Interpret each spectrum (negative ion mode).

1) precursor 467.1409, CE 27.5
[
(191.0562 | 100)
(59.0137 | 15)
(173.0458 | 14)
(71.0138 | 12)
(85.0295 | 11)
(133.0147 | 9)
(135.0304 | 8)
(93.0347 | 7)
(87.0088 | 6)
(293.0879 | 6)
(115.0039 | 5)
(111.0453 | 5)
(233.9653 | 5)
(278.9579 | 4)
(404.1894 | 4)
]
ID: Candidate ion formulas, none certain: C18H27O14- 0.89; C19H23N4O10- 0.10. If C18H27O14-: fragment formulas: 191.0562 C7H11O6-, 59.0137 C2H3O2-.

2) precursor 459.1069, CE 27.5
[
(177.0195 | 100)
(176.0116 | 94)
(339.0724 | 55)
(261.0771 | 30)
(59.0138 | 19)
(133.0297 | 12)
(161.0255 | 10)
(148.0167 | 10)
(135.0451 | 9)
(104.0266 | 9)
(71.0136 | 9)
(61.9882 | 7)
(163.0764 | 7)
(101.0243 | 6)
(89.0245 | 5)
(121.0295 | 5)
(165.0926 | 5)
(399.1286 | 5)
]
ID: Fragments with one fitting formula: 101.0243 C4H5O3-, 89.0245 C3H5O3-, 71.0136 C3H3O2-, 59.0138 C2H3O2-. Candidate ion formulas, none certain: C18H23N2O10S- 0.48.

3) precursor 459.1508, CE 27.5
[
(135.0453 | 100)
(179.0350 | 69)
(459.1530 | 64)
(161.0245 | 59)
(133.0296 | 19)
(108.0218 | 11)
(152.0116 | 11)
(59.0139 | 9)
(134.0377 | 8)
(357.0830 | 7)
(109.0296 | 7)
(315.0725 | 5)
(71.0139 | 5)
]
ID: Mass differences fit C12H20O10 to 135.0453. [M-H]- of C20H28O12; a weak lead is CC(O)(CO)C(O)COC1OC(COC(=O)C=Cc2ccc(O)c(O)c2)C(O)C(O)C1O or something close to it. Likely class: Fatty Acyls. Confidence 0.51.

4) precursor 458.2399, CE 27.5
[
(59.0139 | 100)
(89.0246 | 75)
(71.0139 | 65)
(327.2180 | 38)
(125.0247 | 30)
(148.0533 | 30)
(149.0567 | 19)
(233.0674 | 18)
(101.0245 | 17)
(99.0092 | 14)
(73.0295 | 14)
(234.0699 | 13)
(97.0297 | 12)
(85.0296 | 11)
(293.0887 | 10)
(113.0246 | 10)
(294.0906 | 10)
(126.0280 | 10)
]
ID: Candidate ion formulas, none certain: C22H36NO9- 0.80. The first would be C22H37NO9 as [M-H]-. If C22H36NO9-: fragment formulas: 327.2180 C18H31O5-, 233.0674 C9H13O7-, 125.0247 C6H5O3-, 89.0246 C3H5O3-, 71.0139 C3H3O2-, 59.0139 C2H3O2-.

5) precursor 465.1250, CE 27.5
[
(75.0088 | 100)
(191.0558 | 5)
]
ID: Best ion formula, uncertain: C18H25O14-. Confidence 0.80.

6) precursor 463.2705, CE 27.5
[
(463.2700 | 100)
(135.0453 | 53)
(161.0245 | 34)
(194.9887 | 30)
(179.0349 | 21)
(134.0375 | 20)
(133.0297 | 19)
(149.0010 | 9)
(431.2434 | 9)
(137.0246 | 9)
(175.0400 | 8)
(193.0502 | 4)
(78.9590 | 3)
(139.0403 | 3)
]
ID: Mass differences fit CH4O to 431.2434. Fragments with one fitting formula: 139.0403 C7H7O3-.

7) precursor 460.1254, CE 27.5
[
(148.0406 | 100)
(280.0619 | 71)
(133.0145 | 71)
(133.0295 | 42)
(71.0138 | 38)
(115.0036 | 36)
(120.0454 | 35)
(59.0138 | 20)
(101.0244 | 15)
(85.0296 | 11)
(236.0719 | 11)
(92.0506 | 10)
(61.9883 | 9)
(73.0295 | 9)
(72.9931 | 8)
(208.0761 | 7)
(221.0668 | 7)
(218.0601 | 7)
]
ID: Mass differences fit C6H12O6 to 280.0619. Best ion formula, uncertain: C22H22NO10-. Confidence 0.84.

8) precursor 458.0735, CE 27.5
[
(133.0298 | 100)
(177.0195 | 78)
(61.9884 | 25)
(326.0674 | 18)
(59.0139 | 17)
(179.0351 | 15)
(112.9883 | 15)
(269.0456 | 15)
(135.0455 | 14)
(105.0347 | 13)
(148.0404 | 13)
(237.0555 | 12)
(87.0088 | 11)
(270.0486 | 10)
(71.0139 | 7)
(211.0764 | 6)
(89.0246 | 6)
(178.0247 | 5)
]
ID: Candidate ion formulas, none certain: C21H16NO11- 0.90. If C21H16NO11-: main product ions: 326.0674 C17H12NO6-, 177.0195 C9H5O4-, 133.0298 C8H5O2-.

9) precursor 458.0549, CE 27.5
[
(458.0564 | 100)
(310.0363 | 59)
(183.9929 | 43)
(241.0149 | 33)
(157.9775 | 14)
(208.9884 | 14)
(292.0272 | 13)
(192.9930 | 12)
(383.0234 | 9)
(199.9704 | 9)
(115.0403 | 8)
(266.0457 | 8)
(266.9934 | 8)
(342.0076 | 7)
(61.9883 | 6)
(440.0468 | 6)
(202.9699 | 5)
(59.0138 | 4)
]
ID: Mass differences fit C2H5NO2 to 383.0234. Fragments with one fitting formula: 115.0403 C5H7O3-, 59.0138 C2H3O2-.

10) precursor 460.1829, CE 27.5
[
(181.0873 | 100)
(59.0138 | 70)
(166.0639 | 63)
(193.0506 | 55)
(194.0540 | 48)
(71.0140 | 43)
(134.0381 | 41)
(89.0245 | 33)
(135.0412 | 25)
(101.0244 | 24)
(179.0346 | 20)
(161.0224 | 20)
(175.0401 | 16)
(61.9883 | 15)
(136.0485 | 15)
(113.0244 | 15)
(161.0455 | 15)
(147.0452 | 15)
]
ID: Assigned ions: 193.0506 C10H9O4-, 181.0873 C10H13O3-, 59.0138 C2H3O2-. Best ion formula, uncertain: C20H30NO11-. Confidence 0.61.

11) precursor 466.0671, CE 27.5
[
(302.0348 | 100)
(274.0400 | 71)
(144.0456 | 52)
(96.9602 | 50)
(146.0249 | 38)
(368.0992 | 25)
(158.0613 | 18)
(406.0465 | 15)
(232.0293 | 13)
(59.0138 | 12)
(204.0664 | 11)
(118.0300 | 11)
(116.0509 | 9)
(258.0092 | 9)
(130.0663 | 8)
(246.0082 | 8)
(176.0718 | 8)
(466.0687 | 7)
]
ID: Mass differences fit C2H4O2 to 406.0465. Fragments with one fitting formula: 130.0663 C9H8N-, 116.0509 C8H6N-, 59.0138 C2H3O2-.

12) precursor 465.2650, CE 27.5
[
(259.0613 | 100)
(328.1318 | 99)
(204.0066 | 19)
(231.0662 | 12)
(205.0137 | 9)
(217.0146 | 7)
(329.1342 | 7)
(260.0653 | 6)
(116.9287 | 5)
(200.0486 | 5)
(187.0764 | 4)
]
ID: Peaks explained: 259.0613 C14H11O5-, 231.0662 C13H11O4-. Best ion formula, uncertain: C29H37O5-. Likely class: Prenol lipids. Confidence 0.51.

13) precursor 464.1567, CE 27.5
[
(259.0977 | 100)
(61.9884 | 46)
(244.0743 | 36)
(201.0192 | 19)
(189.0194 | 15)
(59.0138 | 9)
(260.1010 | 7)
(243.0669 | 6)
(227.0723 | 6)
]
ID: Fragments with one fitting formula: 59.0138 C2H3O2-. Candidate ion formulas, none certain: C22H26NO10- 0.85.

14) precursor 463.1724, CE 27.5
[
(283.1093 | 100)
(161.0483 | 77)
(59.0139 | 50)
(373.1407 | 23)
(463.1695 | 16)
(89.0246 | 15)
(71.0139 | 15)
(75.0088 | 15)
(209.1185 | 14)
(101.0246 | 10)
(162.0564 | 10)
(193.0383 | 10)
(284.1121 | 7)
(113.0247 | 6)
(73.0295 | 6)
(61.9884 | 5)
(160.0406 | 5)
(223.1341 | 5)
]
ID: Mass differences fit C6H12O6 to 283.1093. Fragments with one fitting formula: 101.0246 C4H5O3-, 89.0246 C3H5O3-, 75.0088 C2H3O3-, 71.0139 C3H3O2-, 59.0139 C2H3O2-. Often a marker: 89.0246 (lactate); isomers are possible. Candidate ion formulas, none certain: C22H27N2O9- 0.65; C23H31N2O4S2- 0.14. The first would be C22H28N2O9 as [M-H]-.

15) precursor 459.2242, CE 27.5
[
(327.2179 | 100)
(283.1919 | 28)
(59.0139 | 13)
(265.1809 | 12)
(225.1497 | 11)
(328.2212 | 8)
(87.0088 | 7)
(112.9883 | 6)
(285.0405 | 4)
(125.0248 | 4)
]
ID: Mass differences fit C6H8O6 to 283.1919. Best ion formula, uncertain: C22H35O10-. The call may need more than this one scan. Confidence 0.57.

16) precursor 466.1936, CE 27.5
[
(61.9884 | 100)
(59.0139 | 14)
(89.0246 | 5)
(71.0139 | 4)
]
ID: Fragments with one fitting formula: 59.0139 C2H3O2-.

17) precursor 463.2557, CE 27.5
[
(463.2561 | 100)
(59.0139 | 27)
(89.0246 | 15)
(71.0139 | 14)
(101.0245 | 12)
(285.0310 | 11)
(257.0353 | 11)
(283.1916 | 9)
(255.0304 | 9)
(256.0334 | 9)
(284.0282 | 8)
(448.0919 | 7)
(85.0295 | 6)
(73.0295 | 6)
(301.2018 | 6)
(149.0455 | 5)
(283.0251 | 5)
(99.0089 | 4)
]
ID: Mass differences fit C6H12O6 to 283.1916. C22H39O10-; most likely C22H40O10 as [M-H]-. No structure assigned. Confidence 0.71.

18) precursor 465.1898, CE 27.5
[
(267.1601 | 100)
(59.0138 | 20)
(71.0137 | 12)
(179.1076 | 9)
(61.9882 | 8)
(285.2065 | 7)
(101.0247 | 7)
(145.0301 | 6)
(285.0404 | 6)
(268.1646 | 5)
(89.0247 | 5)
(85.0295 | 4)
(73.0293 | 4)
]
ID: Fragments with one fitting formula: 101.0247 C4H5O3-, 71.0137 C3H3O2-, 59.0138 C2H3O2-.

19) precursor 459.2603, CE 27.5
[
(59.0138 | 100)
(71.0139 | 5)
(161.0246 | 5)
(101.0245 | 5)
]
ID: C23H39O9-; most likely C23H40O9 as [M-H]-. No structure assigned. Confidence 0.74.

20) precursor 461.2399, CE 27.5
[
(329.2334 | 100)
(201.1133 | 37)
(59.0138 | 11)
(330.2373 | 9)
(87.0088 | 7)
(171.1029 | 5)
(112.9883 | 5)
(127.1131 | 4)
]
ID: Best ion formula, uncertain: C22H37O10-. Confidence 0.60.

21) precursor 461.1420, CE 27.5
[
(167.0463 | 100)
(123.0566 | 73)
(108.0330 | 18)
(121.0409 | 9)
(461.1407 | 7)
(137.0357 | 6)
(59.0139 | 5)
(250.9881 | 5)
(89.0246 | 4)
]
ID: Fragments with one fitting formula: 123.0566 C6H7N2O-. Candidate ion formulas, none certain: C19H21N6O8- 0.23.

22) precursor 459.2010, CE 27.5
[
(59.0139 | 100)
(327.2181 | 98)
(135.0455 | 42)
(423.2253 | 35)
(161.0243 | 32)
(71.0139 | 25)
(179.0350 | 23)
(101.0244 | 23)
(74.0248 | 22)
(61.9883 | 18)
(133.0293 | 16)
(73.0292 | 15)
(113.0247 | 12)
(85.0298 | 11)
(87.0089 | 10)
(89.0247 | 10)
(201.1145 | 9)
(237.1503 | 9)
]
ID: Mass differences fit HCl to 423.2253. Fragments with one fitting formula: 101.0244 C4H5O3-, 74.0248 C2H4NO2-, 73.0292 C3H5O2-, 71.0139 C3H3O2-, 59.0139 C2H3O2-. Often a marker: 74.0248 (glycinate); isomers are possible.

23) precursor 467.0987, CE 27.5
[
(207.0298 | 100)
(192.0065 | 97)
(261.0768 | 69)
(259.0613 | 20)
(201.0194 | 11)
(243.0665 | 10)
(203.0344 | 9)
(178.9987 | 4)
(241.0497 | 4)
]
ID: Peaks explained: 261.0768 C14H13O5-, 259.0613 C14H11O5-, 207.0298 C10H7O5-. Best ion formula, uncertain: C24H19O10-. Confidence 0.53.

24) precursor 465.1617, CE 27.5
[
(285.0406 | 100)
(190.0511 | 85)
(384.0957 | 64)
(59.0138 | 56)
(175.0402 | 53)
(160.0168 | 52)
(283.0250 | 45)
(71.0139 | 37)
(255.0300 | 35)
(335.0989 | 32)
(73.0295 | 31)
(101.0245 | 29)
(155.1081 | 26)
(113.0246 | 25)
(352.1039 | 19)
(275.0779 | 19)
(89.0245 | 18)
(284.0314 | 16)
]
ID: Best ion formula, uncertain: C19H29O13-. Confidence 0.63.

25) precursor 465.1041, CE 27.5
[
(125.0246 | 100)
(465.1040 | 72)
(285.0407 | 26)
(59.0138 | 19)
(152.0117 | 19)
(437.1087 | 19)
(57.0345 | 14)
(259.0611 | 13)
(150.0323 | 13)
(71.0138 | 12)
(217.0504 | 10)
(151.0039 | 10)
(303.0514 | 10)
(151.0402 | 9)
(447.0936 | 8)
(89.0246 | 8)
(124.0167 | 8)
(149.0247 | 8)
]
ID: Mass differences fit CO to 437.1087, C6H12O6 to 285.0407. Likely O=C1c2c(O)cc(O)cc2OC(c2ccc(O)c(OC3OC(CO)C(O)C(O)C3O)c2)C1O or a close isomer (C21H22O12, [M-H]-). Likely class: Flavonoids. Confidence 0.71.

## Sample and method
Species named by the depositors: Clematis chinensis
Acquired on: Q Exactive
Project: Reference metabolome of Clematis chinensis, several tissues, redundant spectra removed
